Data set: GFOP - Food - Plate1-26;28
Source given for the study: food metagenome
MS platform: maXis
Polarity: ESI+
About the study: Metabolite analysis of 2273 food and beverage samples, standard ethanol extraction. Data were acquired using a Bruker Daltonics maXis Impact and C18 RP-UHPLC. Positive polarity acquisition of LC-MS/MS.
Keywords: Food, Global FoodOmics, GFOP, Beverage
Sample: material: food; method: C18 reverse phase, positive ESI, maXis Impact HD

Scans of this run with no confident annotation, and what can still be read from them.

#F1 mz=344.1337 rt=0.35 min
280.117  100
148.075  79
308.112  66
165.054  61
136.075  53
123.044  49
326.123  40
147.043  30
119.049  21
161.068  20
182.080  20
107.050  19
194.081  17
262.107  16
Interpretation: [M+H]+ of C15H21NO8; probably N-Fructosyl tyrosine, O=C(O)C(Cc1ccc(O)cc1)NCC1(O)OC(CO)C(O)C1O or a near isomer. Class: Carboxylic acids and derivatives.
Peaks: 326.123 = C15H20NO7+ (loss of H2O); 308.112 = C15H18NO6+ (loss of 2 H2O); 280.117 = C14H18NO5+ (loss of CH2O2 + H2O); 262.107 = C14H16NO4+ (loss of CH6O4); 194.081 = C10H12NO3+; 182.080 = C9H12NO3+; 165.054 = C9H9O3+; 148.075 = C9H10NO+; 147.043 = C9H7O2+; 136.075 = C8H10NO+; 123.044 = C7H7O2+; 119.049 = C8H7O+; 107.050 = C7H7O+
Structure candidates for C15H21NO8 [M+H]+, most likely first: N-(1-deoxy-fructopyranos-1-yl)-tyrosine betaine, O=C(O)C(Cc1ccc(O)cc1)NCC1(O)OCC(O)C(O)C1O, p=0.16; N-Fructosyl tyrosine, O=C(O)C(Cc1ccc(O)cc1)NCC1(O)OC(CO)C(O)C1O, p=0.16; O=C(O)C(Cc1ccc(O)cc1)NCC(=O)C(O)C(O)C(O)CO, p=0.04; none of these, p=0.64

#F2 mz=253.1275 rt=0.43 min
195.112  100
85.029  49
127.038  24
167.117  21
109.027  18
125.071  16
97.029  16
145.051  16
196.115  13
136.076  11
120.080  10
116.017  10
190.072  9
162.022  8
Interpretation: Small ions: 85.029 C4H5O2+. Formula: undetermined. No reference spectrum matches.

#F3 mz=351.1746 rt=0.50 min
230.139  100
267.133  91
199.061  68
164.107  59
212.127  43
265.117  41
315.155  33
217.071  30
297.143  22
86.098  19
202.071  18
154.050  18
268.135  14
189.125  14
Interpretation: Ion C14H27N2O8+, likely [M+H]+ of C14H26N2O8; structure open. Class: Carboxylic acids and derivatives. This scan alone may not settle the call.
Peaks: 315.155 = C14H23N2O6+ (loss of 2 H2O); 297.143 = C14H21N2O5+ (loss of 3 H2O); 267.133 = C13H19N2O4+ (loss of CH8O4); 265.117 = C13H17N2O4+ (loss of CH10O4); 230.139 = C11H20NO4+; 217.071 = C9H13O6+; 212.127 = C11H18NO3+; 202.071 = C8H12NO5+; 189.125 = C8H17N2O3+; 164.107 = C10H14NO+; 154.050 = C7H8NO3+; 86.098 = C5H12N+
Structure candidates for C14H26N2O8 [M+H]+, most likely first: CC(C)CC(NCC(=O)C(O)C(O)C(O)CO)C(=O)NCC(=O)O (in silico), p=0.08; CCC(C)C(NCC(=O)C(O)C(O)C(O)CO)C(=O)NCC(=O)O (in silico), p=0.03; none of these, p=0.89

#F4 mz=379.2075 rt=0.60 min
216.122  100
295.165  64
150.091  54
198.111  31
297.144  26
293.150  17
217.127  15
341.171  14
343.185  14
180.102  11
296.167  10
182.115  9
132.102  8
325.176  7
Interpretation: Ion C16H31N2O8+, likely [M+H]+ of C16H30N2O8; structure open. Class: Carboxylic acids and derivatives.
Peaks: 343.185 = C16H27N2O6+ (loss of 2 H2O); 325.176 = C16H25N2O5+ (loss of 3 H2O); 297.144 = C14H21N2O5+ (loss of C2H10O3); 295.165 = C15H23N2O4+ (loss of CH8O4); 293.150 = C15H21N2O4+ (loss of CH10O4); 216.122 = C10H18NO4+; 198.111 = C10H16NO3+; 180.102 = C10H14NO2+; 150.091 = C9H12NO+; 132.102 = C6H14NO2+

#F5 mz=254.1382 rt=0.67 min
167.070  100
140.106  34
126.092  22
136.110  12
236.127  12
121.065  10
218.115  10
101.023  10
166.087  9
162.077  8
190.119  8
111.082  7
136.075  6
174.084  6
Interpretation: Ion C13H20NO4+, likely [M+H]+ of C13H19NO4; structure open.
Peaks: 236.127 = C13H18NO3+ (loss of H2O); 167.070 = C9H11O3+ (loss of C4H9NO); 166.087 = C9H12NO2+ (loss of C4H8O2); 162.077 = C6H12NO4+ (loss of C7H8); 140.106 = C8H14NO+; 136.110 = C9H14N+; 136.075 = C8H10NO+; 126.092 = C7H12NO+; 121.065 = C8H9O+; 111.082 = C7H11O+; 101.023 = C4H5O3+

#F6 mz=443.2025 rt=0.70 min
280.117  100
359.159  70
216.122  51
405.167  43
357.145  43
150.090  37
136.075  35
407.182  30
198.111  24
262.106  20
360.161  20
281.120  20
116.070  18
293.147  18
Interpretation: Best ion formula, uncertain: C20H31N2O9+.
Peaks: 407.182 = C20H27N2O7+ (loss of 2 H2O); 359.159 = C19H23N2O5+ (loss of CH8O4); 357.145 = C19H21N2O5+ (loss of CH10O4); 280.117 = C14H18NO5+; 262.106 = C14H16NO4+; 216.122 = C10H18NO4+; 198.111 = C10H16NO3+; 150.090 = C9H12NO+; 136.075 = C8H10NO+; 116.070 = C5H10NO2+
Structure candidates for C20H30N2O9 [M+H]+, most likely first: CC(C)C(NC(=O)C(Cc1ccc(O)cc1)NCC(=O)C(O)C(O)C(O)CO)C(=O)O (in silico), p=0.06; CC(C)C(NC(=O)C(Cc1ccc(O)cc1)NCC1(O)OC(CO)C(O)C1O)C(=O)O (in silico), p=0.05; none of these, p=0.89

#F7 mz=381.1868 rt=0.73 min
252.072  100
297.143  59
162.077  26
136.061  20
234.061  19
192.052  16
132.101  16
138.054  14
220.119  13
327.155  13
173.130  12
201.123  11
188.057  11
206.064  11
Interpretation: Ion C15H29N2O9+, likely [M+H]+ of C15H28N2O9; structure open. This scan alone may not settle the call.
Peaks: 327.155 = C15H23N2O6+ (loss of 3 H2O); 297.143 = C14H21N2O5+ (loss of CH8O4); 252.072 = C8H14NO8+; 234.061 = C8H12NO7+; 220.119 = C9H18NO5+; 206.064 = C7H12NO6+; 201.123 = C9H17N2O3+; 192.052 = C6H10NO6+; 188.057 = C7H10NO5+; 173.130 = C8H17N2O2+; 162.077 = C6H12NO4+; 138.054 = C7H8NO2+; 136.061 = C4H10NO4+; 132.101 = C6H14NO2+

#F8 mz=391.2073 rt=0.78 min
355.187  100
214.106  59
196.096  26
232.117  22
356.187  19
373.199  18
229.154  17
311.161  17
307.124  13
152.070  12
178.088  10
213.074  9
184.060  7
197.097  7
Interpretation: Ion C17H31N2O8+, likely [M+H]+ of C17H30N2O8; structure open. This scan alone may not settle the call.
Peaks: 373.199 = C17H29N2O7+ (loss of H2O); 355.187 = C17H27N2O6+ (loss of 2 H2O); 311.161 = C15H23N2O5+ (loss of C2H8O3); 232.117 = C10H18NO5+; 229.154 = C11H21N2O3+; 214.106 = C10H16NO4+; 196.096 = C10H14NO3+; 184.060 = C8H10NO4+; 178.088 = C10H12NO2+; 152.070 = C8H10NO2+

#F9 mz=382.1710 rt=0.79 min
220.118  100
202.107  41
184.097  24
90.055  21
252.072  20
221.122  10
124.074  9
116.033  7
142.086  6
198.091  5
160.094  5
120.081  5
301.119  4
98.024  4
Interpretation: [M+H]+ of C15H27NO10; a weak lead is CC(C)(COC1OC(CO)C(O)C(O)C1O)C(O)C(=O)NCCC(=O)O or something close to it. Class: Fatty Acyls.
Peaks: 252.072 = C8H14NO8+; 220.118 = C9H18NO5+; 202.107 = C9H16NO4+; 198.091 = C13H12NO+; 184.097 = C9H14NO3+; 142.086 = C7H12NO2+; 124.074 = C7H10NO+; 120.081 = C8H10N+; 116.033 = C4H6NO3+; 98.024 = C4H4NO2+; 90.055 = C3H8NO2+
Structure candidates for C15H27NO10 [M+H]+, most likely first: CC(C)(COC1OC(CO)C(O)C(O)C1O)C(O)C(=O)NCCC(=O)O, p=0.24; none of these, p=0.76

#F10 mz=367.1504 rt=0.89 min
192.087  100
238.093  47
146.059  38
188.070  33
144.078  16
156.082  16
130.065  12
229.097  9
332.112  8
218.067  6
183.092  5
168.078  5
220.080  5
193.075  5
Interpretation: Tentatively 1-beta-D-Glucopyranosyl-L-tryptophan, NC(Cc1cn(C2OC(CO)C(O)C(O)C2O)c2ccccc12)C(=O)O (C17H22N2O7, [M+H]+). Class: Nucleoside and nucleotide analogues.
Peaks: 332.112 = C17H18NO6+ (loss of H2O + NH3); 238.093 = C8H16NO7+; 229.097 = C13H13N2O2+; 220.080 = C8H14NO6+; 218.067 = C8H12NO6+; 193.075 = C13H9N2+; 192.087 = C7H14NO5+; 188.070 = C11H10NO2+; 183.092 = C12H11N2+; 156.082 = C11H10N+; 146.059 = C9H8NO+; 130.065 = C9H8N+
Structure candidates for C17H22N2O7 [M+H]+, most likely first: 1-beta-D-Glucopyranosyl-L-tryptophan, NC(Cc1cn(C2OC(CO)C(O)C(O)C2O)c2ccccc12)C(=O)O, p=0.65; Tryptophan 2-C-mannoside, NC(Cc1c(C2OC(CO)C(O)C(O)C2O)[nH]c2ccccc12)C(=O)O, p=0.09; none of these, p=0.26

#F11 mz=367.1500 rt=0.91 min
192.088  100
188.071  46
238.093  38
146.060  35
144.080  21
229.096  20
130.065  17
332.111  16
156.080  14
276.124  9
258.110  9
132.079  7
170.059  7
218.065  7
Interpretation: Tentatively 1-beta-D-Glucopyranosyl-L-tryptophan, NC(Cc1cn(C2OC(CO)C(O)C(O)C2O)c2ccccc12)C(=O)O (C17H22N2O7, [M+H]+). Class: Nucleoside and nucleotide analogues.
Peaks: 332.111 = C17H18NO6+ (loss of H2O + NH3); 276.124 = C15H18NO4+ (loss of C2H5NO3); 238.093 = C8H16NO7+; 229.096 = C13H13N2O2+; 218.065 = C8H12NO6+; 192.088 = C7H14NO5+; 188.071 = C11H10NO2+; 170.059 = C11H8NO+; 156.080 = C11H10N+; 146.060 = C9H8NO+; 144.080 = C10H10N+; 130.065 = C9H8N+
Structure candidates for C17H22N2O7 [M+H]+, most likely first: 1-beta-D-Glucopyranosyl-L-tryptophan, NC(Cc1cn(C2OC(CO)C(O)C(O)C2O)c2ccccc12)C(=O)O, p=0.67; Tryptophan 2-C-mannoside, NC(Cc1c(C2OC(CO)C(O)C(O)C2O)[nH]c2ccccc12)C(=O)O, p=0.09; none of these, p=0.24

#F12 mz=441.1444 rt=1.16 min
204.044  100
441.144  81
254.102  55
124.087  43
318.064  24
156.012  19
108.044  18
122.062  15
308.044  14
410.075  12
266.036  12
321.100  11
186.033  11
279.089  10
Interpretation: [M+H]+ of C18H24N4O7S, probably Cc1cc(C)nc(NS(=O)(=O)c2ccc(NC3OC(CO)C(O)C(O)C3O)cc2)n1. Class: Benzene and substituted derivatives.
Peaks: 441.144 = precursor; 156.012 = C6H6NO2S+; 124.087 = C6H10N3+ (*Nc1nc(C)cc(C)n1); 108.044 = C6H6NO+
Structure candidates for C18H24N4O7S [M+H]+, most likely first: Cc1cc(C)nc(NS(=O)(=O)c2ccc(NC3OC(CO)C(O)C(O)C3O)cc2)n1, p=0.73; none of these, p=0.27

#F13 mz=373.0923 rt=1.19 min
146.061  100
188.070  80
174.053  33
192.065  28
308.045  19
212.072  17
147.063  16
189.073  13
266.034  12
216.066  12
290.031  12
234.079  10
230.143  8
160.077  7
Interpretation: Tentative formulas, best first: C17H17ClF3N2O2+ (score 0.21, explains 94%). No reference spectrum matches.

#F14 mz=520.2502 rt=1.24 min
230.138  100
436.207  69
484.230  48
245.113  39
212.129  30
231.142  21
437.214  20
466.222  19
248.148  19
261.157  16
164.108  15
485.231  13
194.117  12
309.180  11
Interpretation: Ion C22H38N3O11+, likely [M+H]+ of C22H37N3O11; structure open. Class: Carboxylic acids and derivatives.
Peaks: 484.230 = C22H34N3O9+ (loss of 2 H2O); 466.222 = C22H32N3O8+ (loss of 3 H2O); 437.214 = C18H33N2O10+ (loss of C4H5NO); 436.207 = C21H30N3O7+ (loss of CH8O4); 309.180 = C16H25N2O4+; 248.148 = C11H22NO5+; 245.113 = C10H17N2O5+; 230.138 = C11H20NO4+; 212.129 = C11H18NO3+; 194.117 = C11H16NO2+; 164.108 = C10H14NO+

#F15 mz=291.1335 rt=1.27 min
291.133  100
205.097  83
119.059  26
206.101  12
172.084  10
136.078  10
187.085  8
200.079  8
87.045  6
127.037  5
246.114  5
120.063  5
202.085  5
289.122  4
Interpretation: Ion C15H19N2O4+, likely [M+H]+ of C15H18N2O4; structure open. This scan alone may not settle the call.
Peaks: 291.133 = precursor; 246.114 = C14H16NO3+ (loss of CH3NO); 205.097 = C11H13N2O2+ (loss of C4H6O2); 202.085 = C12H12NO2+ (loss of C3H7NO2); 187.085 = C11H11N2O+; 136.078 = C8H10NO+; 127.037 = C6H7O3+; 119.059 = C7H7N2+; 87.045 = C4H7O2+

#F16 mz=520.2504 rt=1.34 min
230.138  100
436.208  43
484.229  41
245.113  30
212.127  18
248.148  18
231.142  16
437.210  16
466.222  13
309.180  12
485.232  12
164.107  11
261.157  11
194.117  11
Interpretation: Ion C22H38N3O11+, likely [M+H]+ of C22H37N3O11; structure open. Class: Carboxylic acids and derivatives.
Peaks: 484.229 = C22H34N3O9+ (loss of 2 H2O); 466.222 = C22H32N3O8+ (loss of 3 H2O); 436.208 = C21H30N3O7+ (loss of CH8O4); 309.180 = C16H25N2O4+; 248.148 = C11H22NO5+; 245.113 = C10H17N2O5+; 230.138 = C11H20NO4+; 212.127 = C11H18NO3+; 194.117 = C11H16NO2+; 164.107 = C10H14NO+

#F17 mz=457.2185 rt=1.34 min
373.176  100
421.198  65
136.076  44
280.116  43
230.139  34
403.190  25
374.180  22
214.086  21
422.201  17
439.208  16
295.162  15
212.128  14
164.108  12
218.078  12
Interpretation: Ion C21H33N2O9+, likely [M+H]+ of C21H32N2O9; structure open. Class: Carboxylic acids and derivatives. This scan alone may not settle the call.
Peaks: 439.208 = C21H31N2O8+ (loss of H2O); 421.198 = C21H29N2O7+ (loss of 2 H2O); 403.190 = C21H27N2O6+ (loss of 3 H2O); 373.176 = C20H25N2O5+ (loss of CH8O4); 230.139 = C11H20NO4+; 214.086 = C13H12NO2+; 212.128 = C11H18NO3+; 164.108 = C10H14NO+; 136.076 = C8H10NO+

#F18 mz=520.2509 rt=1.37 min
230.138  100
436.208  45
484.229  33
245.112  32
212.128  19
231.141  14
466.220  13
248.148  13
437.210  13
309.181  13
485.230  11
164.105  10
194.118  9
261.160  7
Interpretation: Ion C22H38N3O11+, likely [M+H]+ of C22H37N3O11; structure open. Class: Carboxylic acids and derivatives.
Peaks: 484.229 = C22H34N3O9+ (loss of 2 H2O); 466.220 = C22H32N3O8+ (loss of 3 H2O); 436.208 = C21H30N3O7+ (loss of CH8O4); 309.181 = C16H25N2O4+; 261.160 = C15H21N2O2+; 248.148 = C11H22NO5+; 245.112 = C10H17N2O5+; 230.138 = C11H20NO4+; 212.128 = C11H18NO3+; 194.118 = C11H16NO2+; 164.105 = C10H14NO+

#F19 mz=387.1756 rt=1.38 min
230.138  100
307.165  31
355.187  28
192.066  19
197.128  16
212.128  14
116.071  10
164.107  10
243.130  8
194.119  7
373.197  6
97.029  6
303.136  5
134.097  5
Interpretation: Small ions: 116.071 C5H10NO2+. Tentative formulas, best first: C17H27N2O8+ (score 0.10, explains 92%). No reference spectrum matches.

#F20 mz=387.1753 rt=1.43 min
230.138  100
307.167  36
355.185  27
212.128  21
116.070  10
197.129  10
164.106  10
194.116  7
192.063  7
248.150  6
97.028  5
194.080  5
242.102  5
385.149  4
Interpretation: Small ions: 116.070 C5H10NO2+. Tentative formulas, best first: C17H27N2O8+ (score 0.22, explains 84%). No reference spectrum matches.

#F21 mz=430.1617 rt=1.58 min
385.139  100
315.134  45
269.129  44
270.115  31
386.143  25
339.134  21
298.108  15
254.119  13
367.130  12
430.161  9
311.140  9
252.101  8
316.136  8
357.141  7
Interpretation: Ion C21H24N3O7+, likely [M+H]+ of C21H23N3O7; structure open. Class: Carboxylic acids and derivatives.
Peaks: 430.161 = precursor; 385.139 = C20H21N2O6+ (loss of CH3NO); 367.130 = C20H19N2O5+ (loss of CH5NO2); 357.141 = C19H21N2O5+ (loss of C2H3NO2); 339.134 = C19H19N2O4+ (loss of C2H5NO3); 315.134 = C17H19N2O4+; 311.140 = C18H19N2O3+; 298.108 = C17H16NO4+; 269.129 = C16H17N2O2+; 254.119 = C16H16NO2+
Structure candidates for C21H23N3O7 [M+H]+, most likely first: NC1Cc2ccc(O)c(c2)Oc2ccc(cc2)CC(C(=O)O)NC(=O)C(CO)NC1=O, p=0.48; NC1Cc2cc(ccc2O)-c2ccc(O)c(c2)CC(C(=O)O)NC(=O)C(CO)NC1=O, p=0.09; none of these, p=0.43

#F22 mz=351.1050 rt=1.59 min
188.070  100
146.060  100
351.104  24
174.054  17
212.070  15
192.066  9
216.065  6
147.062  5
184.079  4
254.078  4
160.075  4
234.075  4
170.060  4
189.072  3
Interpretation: Best ion formula, uncertain: C15H20NaO8+. Another ion of the same compound would help confirm this. Some main peaks are unassigned, so the spectrum may be mixed.

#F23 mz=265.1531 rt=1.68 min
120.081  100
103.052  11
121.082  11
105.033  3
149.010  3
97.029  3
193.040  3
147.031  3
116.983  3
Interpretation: [M+H]+ of C14H20N2O3; probably Phenylalanylvaline, CC(C)C(NC(=O)C(N)Cc1ccccc1)C(=O)O or a near isomer. Class: Carboxylic acids and derivatives.
Peaks: 120.081 = C8H10N+
Structure candidates for C14H20N2O3 [M+H]+, most likely first: Phenylalanylvaline, CC(C)C(NC(=O)C(N)Cc1ccccc1)C(=O)O, p=0.76; none of these, p=0.24

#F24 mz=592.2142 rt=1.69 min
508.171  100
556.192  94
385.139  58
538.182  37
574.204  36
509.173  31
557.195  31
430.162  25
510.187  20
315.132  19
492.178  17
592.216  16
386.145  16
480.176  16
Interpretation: Losses from the precursor: H2O to 574.204, 2 H2O to 556.192, 3 H2O to 538.182, C6H10O5 to 430.162. Tentative formulas, best first: C27H34N3O12+ (score 0.24, explains 97%). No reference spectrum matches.

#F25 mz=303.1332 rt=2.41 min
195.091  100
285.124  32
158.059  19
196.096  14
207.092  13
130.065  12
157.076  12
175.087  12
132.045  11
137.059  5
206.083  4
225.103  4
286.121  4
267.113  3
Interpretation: Tentatively Aspergillspin B, OCC(O)C(O)CC(O)c1nccc2c1[nH]c1ccccc12 (C16H18N2O4, [M+H]+). Class: Harmala alkaloids.
Peaks: 285.124 = C16H17N2O3+ (loss of H2O); 225.103 = C14H13N2O+ (loss of C2H6O3); 207.092 = C14H11N2+ (loss of C2H8O4); 195.091 = C13H11N2+; 175.087 = C10H11N2O+; 158.059 = C10H8NO+; 157.076 = C10H9N2+; 137.059 = C8H9O2+; 132.045 = C8H6NO+; 130.065 = C9H8N+
Structure candidates for C16H18N2O4 [M+H]+, most likely first: Aspergillspin B, OCC(O)C(O)CC(O)c1nccc2c1[nH]c1ccccc12, p=0.60; none of these, p=0.40

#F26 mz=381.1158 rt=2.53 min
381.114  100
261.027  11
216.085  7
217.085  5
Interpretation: Composition C16H22NaO9+; not identified further. Another ion of the same compound would help confirm this.

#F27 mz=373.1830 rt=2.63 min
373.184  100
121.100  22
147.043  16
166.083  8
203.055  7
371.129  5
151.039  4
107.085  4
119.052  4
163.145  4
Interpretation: Ion C16H30NaO8+, likely [M+Na]+ of C16H30O8; structure open. Class: Fatty Acyls. This scan alone may not settle the call.
Peaks: 373.184 = precursor; 203.055 = C8H11O6+; 151.039 = C8H7O3+; 107.085 = C8H11+

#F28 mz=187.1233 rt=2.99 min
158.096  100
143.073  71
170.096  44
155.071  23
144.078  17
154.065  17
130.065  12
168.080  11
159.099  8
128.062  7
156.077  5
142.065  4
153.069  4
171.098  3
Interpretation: Tentatively Tetrahydroharman, CC1NCCc2c1[nH]c1ccccc21 (C12H14N2, [M+H]+).
Peaks: 170.096 = C12H12N+ (loss of NH3); 158.096 = C11H12N+ (loss of CH3N); 142.065 = C10H8N+ (loss of C2H7N); 130.065 = C9H8N+ (loss of C3H7N)
Structure candidates for C12H14N2 [M+H]+, most likely first: Tetrahydroharman, CC1NCCc2c1[nH]c1ccccc21, p=0.63; 1-methyl-2,3,4,5-tetrahydro-1H-pyrido[4,3-b]indole, CC1NCCc2[nH]c3ccccc3c21, p=0.06; none of these, p=0.31

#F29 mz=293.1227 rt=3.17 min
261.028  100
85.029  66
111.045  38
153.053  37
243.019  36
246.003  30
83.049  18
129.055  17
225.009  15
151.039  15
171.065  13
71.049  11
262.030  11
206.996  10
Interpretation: Best ion formula, uncertain: C12H21O8+. This scan alone may not settle the call.
Peaks: 171.065 = C8H11O4+; 153.053 = C8H9O3+; 151.039 = C8H7O3+; 129.055 = C6H9O3+; 111.045 = C6H7O2+; 85.029 = C4H5O2+; 83.049 = C5H7O+; 71.049 = C4H7O+
